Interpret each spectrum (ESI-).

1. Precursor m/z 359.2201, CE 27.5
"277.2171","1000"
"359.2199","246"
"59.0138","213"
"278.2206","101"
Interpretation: Small ions: 59.0138 C2H3O2-. Ranked ion formulas (unconfirmed): C20H30F3O2- (score 0.09, explains 72%). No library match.

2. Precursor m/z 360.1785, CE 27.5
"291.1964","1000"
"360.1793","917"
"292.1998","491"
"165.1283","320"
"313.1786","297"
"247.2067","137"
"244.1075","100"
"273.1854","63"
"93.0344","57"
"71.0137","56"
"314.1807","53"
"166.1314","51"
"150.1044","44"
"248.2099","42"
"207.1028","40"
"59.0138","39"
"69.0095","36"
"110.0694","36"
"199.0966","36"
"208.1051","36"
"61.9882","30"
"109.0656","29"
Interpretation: Small ions: 165.1283 C11H17O-, 93.0344 C6H5O-, 71.0137 C3H3O2-. No formula scored well. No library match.

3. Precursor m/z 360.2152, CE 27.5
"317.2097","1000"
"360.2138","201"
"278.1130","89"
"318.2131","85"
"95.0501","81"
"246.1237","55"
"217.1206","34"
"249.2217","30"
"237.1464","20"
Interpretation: Neutral losses: HNCO to 317.2097. Small ions: 95.0501 C6H7O-. No formula scored well. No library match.

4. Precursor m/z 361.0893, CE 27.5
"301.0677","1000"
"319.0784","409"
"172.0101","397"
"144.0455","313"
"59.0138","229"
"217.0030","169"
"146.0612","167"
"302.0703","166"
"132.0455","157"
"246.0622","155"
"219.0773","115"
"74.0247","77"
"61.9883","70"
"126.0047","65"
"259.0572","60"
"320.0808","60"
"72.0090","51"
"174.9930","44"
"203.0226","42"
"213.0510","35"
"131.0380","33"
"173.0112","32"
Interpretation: Neutral losses: C2H2O to 319.0784, C2H4O2 to 301.0677. Small ions: 74.0247 C2H4NO2-, 72.0090 C2H2NO2-, 59.0138 C2H3O2-. Ranked ion formulas (unconfirmed): C13H17N2O10- (score 0.43, explains 81%). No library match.

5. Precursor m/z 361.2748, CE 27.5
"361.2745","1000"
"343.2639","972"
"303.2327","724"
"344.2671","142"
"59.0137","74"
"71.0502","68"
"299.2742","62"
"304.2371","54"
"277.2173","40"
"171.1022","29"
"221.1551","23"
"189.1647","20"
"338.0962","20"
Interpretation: A weak lead: FA 23:4;O, C23H38O3, [M-H]-. Estimated probability 0.79.
Peak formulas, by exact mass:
m/z 59.0137 C2H3O2-
m/z 71.0502 C4H7O-
m/z 277.2173 C18H29O2- loss of C5H8O
m/z 299.2742 C22H35- loss of CH2O3
m/z 303.2327 C20H31O2- loss of C3H6O
m/z 343.2639 C23H35O2- loss of H2O
m/z 361.2745 C23H37O3- precursor

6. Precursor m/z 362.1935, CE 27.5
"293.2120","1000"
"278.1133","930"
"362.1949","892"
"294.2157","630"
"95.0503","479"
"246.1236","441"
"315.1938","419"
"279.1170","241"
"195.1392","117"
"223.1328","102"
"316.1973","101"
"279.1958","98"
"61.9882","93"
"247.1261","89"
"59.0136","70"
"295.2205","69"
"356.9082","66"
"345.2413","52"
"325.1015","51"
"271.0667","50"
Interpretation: Small ions: 95.0503 C6H7O-, 59.0136 C2H3O2-. No formula scored well. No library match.

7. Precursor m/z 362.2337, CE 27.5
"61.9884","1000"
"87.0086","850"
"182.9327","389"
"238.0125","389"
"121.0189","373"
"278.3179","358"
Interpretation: Ion formula probably C21H32NO4-. Estimated probability 0.74.
Peak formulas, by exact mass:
m/z 87.0086 C3H3O3-

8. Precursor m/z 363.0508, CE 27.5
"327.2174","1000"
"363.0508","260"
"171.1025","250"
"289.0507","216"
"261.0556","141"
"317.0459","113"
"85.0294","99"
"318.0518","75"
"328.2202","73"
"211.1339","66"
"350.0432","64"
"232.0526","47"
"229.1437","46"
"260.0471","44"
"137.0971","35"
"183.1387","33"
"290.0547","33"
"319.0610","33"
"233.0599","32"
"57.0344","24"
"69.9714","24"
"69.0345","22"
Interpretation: Ion formula probably C20H11O7-. Much of the strong signal is not assigned to this ion.

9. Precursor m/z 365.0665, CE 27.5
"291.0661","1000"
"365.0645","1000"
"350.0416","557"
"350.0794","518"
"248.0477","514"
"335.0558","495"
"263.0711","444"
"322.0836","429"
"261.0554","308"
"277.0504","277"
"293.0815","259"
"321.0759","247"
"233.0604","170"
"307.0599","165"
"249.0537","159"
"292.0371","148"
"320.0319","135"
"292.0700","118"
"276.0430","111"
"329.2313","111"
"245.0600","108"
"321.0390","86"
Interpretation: Neutral losses: CH2O to 335.0558, CO2 to 321.0759, C2H2O3 to 291.0661. No formula scored well. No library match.

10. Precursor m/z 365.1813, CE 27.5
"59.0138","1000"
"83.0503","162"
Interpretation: Likely formula C16H30O9 ([M-H]-, ion C16H29O9-). Estimated probability 0.88.
Peak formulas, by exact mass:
m/z 59.0138 C2H3O2-
m/z 83.0503 C5H7O-

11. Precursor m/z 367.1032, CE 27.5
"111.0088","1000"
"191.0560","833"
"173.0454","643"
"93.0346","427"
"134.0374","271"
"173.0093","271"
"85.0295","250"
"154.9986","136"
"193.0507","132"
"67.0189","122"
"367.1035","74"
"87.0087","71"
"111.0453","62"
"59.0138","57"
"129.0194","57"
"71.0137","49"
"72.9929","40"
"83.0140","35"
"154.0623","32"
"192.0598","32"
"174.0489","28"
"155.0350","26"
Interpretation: [M-H]- of C17H20O9; probably 3-O-Feruloylquinic acid, COc1cc(C=CC(=O)OC2CC(O)(C(=O)O)CC(O)C2O)ccc1O or a near isomer. Likely class: Organooxygen compounds. Estimated probability 0.84.
Peak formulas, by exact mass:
m/z 59.0138 C2H3O2-
m/z 67.0189 C4H3O-
m/z 71.0137 C3H3O2-
m/z 72.9929 C2HO3-
m/z 85.0295 C4H5O2-
m/z 87.0087 C3H3O3-
m/z 93.0346 C6H5O-
m/z 111.0088 C5H3O3-
m/z 111.0453 C6H7O2-
m/z 129.0194 C5H5O4-
m/z 134.0374 C8H6O2-•
m/z 173.0093 C6H5O6-
m/z 173.0454 C7H9O5-
m/z 191.0560 C7H11O6-
m/z 193.0507 C10H9O4-
m/z 367.1035 C17H19O9- precursor
Candidates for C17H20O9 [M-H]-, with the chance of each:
4-Feruloylquinic acid, COc1cc(C=CC(=O)OC2C(O)CC(O)(C(=O)O)CC2O)ccc1O 20%
3-O-Feruloylquinic acid, COc1cc(C=CC(=O)OC2CC(O)(C(=O)O)CC(O)C2O)ccc1O 10%
COc1ccc(C=CC(=O)OC2C(O)CC(O)(C(=O)O)CC2O)cc1O 10%
something else 60%

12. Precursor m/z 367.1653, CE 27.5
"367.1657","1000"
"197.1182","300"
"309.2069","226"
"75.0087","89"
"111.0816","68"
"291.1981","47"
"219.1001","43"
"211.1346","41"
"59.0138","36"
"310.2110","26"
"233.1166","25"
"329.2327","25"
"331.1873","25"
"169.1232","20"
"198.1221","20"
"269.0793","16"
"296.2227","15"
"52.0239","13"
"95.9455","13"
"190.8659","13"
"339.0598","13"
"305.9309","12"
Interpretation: Small ions: 169.1232 C10H17O2-, 111.0816 C7H11O-, 75.0087 C2H3O3-, 59.0138 C2H3O2-. No formula scored well. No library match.

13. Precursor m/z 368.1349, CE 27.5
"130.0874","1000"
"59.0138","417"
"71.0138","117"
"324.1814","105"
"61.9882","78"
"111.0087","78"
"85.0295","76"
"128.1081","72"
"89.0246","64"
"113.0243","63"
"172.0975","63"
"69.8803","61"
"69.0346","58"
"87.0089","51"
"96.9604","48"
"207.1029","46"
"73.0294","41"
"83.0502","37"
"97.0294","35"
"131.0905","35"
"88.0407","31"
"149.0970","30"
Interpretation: Ion formula probably C17H22NO8-. Estimated probability 0.51.
Peak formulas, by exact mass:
m/z 59.0138 C2H3O2-
m/z 69.0346 C4H5O-
m/z 71.0138 C3H3O2-
m/z 73.0294 C3H5O2-
m/z 85.0295 C4H5O2-
m/z 87.0089 C3H3O3-
m/z 89.0246 C3H5O3-
m/z 111.0087 C5H3O3-
m/z 113.0243 C5H5O3-
m/z 128.1081 C7H14NO-
m/z 130.0874 C6H12NO2-
m/z 172.0975 C8H14NO3-
m/z 207.1029 C12H15O3-

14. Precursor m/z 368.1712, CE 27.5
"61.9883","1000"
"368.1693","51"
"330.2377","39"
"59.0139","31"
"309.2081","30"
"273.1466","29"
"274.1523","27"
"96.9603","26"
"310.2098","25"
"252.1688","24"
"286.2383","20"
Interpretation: Ranked ion formulas (unconfirmed): C18H26NO7- (score 0.67, explains 43%). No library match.

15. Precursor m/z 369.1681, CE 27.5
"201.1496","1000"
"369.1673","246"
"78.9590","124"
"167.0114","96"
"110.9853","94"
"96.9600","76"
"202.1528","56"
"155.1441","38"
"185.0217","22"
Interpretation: Ranked ion formulas (unconfirmed): C15H30O8P- (score 0.86, explains 79%). Assuming C15H30O8P-: fragments: 201.1496 C11H21O3-, 167.0114 C4H8O5P-, 110.9853 CH4O4P-, 78.9590 O3P-. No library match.

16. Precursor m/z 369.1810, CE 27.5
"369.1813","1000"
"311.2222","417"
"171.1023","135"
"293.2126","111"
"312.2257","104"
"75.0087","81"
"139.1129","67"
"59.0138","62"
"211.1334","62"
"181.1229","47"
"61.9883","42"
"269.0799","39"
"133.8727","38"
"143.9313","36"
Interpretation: Small ions: 139.1129 C9H15O-, 75.0087 C2H3O3-, 59.0138 C2H3O2-. No formula scored well. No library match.

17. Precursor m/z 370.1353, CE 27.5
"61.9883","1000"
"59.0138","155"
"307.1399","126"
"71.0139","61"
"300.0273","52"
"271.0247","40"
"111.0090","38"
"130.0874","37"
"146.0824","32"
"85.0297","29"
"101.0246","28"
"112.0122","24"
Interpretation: Ranked ion formulas (unconfirmed): C13H24NO11- (score 0.88, explains 81%). Assuming C13H24NO11-: fragments: 71.0139 C3H3O2-, 59.0138 C2H3O2-. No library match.

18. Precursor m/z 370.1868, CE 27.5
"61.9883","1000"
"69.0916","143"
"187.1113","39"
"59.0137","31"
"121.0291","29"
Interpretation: Ranked ion formulas (unconfirmed): C18H28NO7- (score 0.68, explains 61%). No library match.

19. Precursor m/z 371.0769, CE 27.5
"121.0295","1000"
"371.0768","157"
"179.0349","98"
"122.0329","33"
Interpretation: Likely formula C19H16O8 ([M-H]-, ion C19H15O8-). Estimated probability 0.85.
Peak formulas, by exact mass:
m/z 121.0295 C7H5O2-
m/z 179.0349 C9H7O4-
m/z 371.0768 C19H15O8- precursor

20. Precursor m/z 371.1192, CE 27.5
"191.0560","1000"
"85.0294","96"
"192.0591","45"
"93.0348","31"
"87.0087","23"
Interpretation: Neutral losses: C6H12O6 to 191.0560. Small ions: 85.0294 C4H5O2-. No formula scored well. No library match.

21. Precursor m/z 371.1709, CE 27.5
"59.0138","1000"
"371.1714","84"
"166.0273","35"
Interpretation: Likely formula C18H28O8 ([M-H]-, ion C18H27O8-). Estimated probability 0.82.
Peak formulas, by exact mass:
m/z 59.0138 C2H3O2-
m/z 371.1714 C18H27O8- precursor

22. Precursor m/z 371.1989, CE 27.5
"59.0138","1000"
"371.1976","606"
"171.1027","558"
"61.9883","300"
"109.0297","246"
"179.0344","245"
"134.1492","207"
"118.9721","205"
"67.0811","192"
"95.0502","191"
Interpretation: Small ions: 171.1027 C9H15O3-, 109.0297 C6H5O2-, 95.0502 C6H7O-, 59.0138 C2H3O2-. No formula scored well. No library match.

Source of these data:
Study organism: Rostellularia procumbens
Mass spectrometer: Q Exactive
Dataset: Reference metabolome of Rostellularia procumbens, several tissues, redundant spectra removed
